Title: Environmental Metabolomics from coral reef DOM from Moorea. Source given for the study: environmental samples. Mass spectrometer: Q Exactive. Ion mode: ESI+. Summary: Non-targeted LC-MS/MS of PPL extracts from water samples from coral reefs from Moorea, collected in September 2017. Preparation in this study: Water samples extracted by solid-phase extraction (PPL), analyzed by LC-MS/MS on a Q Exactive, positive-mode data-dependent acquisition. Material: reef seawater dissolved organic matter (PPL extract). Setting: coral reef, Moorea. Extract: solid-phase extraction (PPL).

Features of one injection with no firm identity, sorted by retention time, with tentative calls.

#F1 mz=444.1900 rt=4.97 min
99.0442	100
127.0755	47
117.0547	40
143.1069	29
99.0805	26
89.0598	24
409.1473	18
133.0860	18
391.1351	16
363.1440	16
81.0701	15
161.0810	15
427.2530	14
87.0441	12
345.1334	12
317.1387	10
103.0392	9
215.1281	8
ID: Ranked ion formulas (unconfirmed): C19H31N3O7P+ (score 0.76, explains 83%). The first would be C19H30N3O7P as [M+H]+. Assuming C19H31N3O7P+: assigned ions: 215.1281 C11H19O4+, 161.0810 C7H13O4+, 143.1069 C8H15O2+, 127.0755 C7H11O2+, 117.0547 C5H9O3+, 103.0392 C4H7O3+, 99.0805 C6H11O+, 99.0442 C5H7O2+, 89.0598 C4H9O2+, 87.0441 C4H7O2+, 81.0701 C6H9+.

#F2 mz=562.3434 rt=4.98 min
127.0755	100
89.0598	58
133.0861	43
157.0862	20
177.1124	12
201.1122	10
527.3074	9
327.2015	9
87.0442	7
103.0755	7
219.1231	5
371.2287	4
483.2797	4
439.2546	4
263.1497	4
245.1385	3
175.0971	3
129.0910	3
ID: Likely formula C24H48O13 ([M+NH4]+, ion C24H52NO13+). This scan alone may not settle the call.
Structure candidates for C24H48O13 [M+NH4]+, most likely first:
COC(=O)CCOCCOCCOCCOCCOCCOCCOCCOCCOCCOCCO 34%
something else 66%
Peaks:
527.3074 = C24H47O12+
371.2287 = C16H35O9+
327.2015 = C14H31O8+
219.1231 = C10H19O5+
201.1122 = C10H17O4+
177.1124 = C8H17O4+
157.0862 = C8H13O3+
127.0755 = C7H11O2+
103.0755 = C5H11O2+
89.0598 = C4H9O2+
87.0442 = C4H7O2+

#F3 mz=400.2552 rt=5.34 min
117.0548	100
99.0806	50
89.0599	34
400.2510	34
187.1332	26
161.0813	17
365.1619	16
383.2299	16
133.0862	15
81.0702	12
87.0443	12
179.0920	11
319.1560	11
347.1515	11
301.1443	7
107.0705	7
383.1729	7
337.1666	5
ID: Likely formula C17H34O9 ([M+NH4]+, ion C17H38NO9+).
Peaks:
400.2510 = C17H38NO9+ precursor
187.1332 = C10H19O3+
179.0920 = C7H15O5+
161.0813 = C7H13O4+
117.0548 = C5H9O3+
107.0705 = C4H11O3+
99.0806 = C6H11O+
89.0599 = C4H9O2+
87.0443 = C4H7O2+
81.0702 = C6H9+

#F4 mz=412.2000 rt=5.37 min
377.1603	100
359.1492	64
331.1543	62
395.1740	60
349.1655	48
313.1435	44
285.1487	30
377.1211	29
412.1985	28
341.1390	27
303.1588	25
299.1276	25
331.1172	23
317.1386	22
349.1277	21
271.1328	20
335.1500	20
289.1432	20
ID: Mass differences fit NH3 to 395.1740.

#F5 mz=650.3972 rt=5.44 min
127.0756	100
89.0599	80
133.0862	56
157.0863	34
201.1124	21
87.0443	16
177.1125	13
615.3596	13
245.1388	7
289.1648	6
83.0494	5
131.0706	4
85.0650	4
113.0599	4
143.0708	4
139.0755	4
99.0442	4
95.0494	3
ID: Likely formula C28H56O15 ([M+NH4]+, ion C28H60NO15+).
Peaks:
615.3596 = C28H55O14+
289.1648 = C14H25O6+
245.1388 = C12H21O5+
201.1124 = C10H17O4+
177.1125 = C8H17O4+
157.0863 = C8H13O3+
131.0706 = C6H11O3+
127.0756 = C7H11O2+
113.0599 = C6H9O2+
89.0599 = C4H9O2+
87.0443 = C4H7O2+
85.0650 = C5H9O+
83.0494 = C5H7O+

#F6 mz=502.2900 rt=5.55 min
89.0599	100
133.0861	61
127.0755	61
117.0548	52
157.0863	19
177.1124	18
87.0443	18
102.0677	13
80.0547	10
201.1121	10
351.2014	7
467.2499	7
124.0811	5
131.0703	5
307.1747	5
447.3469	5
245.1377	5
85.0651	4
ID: Fragments with one fitting formula: 157.0863 C8H13O3+, 127.0755 C7H11O2+, 117.0548 C5H9O3+, 89.0599 C4H9O2+, 87.0443 C4H7O2+. Possible markers: 89.0599 (polyethylene glycol unit).

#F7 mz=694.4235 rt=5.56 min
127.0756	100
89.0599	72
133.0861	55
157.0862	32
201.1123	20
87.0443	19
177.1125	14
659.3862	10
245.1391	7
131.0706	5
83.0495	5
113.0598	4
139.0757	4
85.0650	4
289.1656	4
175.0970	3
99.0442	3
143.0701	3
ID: Tentative composition C30H64NO16+.
Peaks:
659.3862 = C30H59O15+
245.1391 = C12H21O5+
201.1123 = C10H17O4+
177.1125 = C8H17O4+
157.0862 = C8H13O3+
139.0757 = C8H11O2+
131.0706 = C6H11O3+
127.0756 = C7H11O2+
113.0598 = C6H9O2+
89.0599 = C4H9O2+
87.0443 = C4H7O2+
85.0650 = C5H9O+
83.0495 = C5H7O+

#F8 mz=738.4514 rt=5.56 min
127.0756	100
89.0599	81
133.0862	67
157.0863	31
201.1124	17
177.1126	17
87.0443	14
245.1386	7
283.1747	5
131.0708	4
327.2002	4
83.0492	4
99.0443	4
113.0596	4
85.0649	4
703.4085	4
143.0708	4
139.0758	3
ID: Tentative composition C32H68NO17+. This scan alone may not settle the call.
Structure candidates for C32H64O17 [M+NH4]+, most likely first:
CC(=O)OCCOCCOCCOCCOCCOCCOCCOCCOCCOCCOCCOCCOCCOCCOCCO 28%
something else 72%
Peaks:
283.1747 = C12H27O7+
245.1386 = C12H21O5+
201.1124 = C10H17O4+
177.1126 = C8H17O4+
157.0863 = C8H13O3+
131.0708 = C6H11O3+
127.0756 = C7H11O2+
113.0596 = C6H9O2+
99.0443 = C5H7O2+
89.0599 = C4H9O2+
87.0443 = C4H7O2+
85.0649 = C5H9O+
83.0492 = C5H7O+
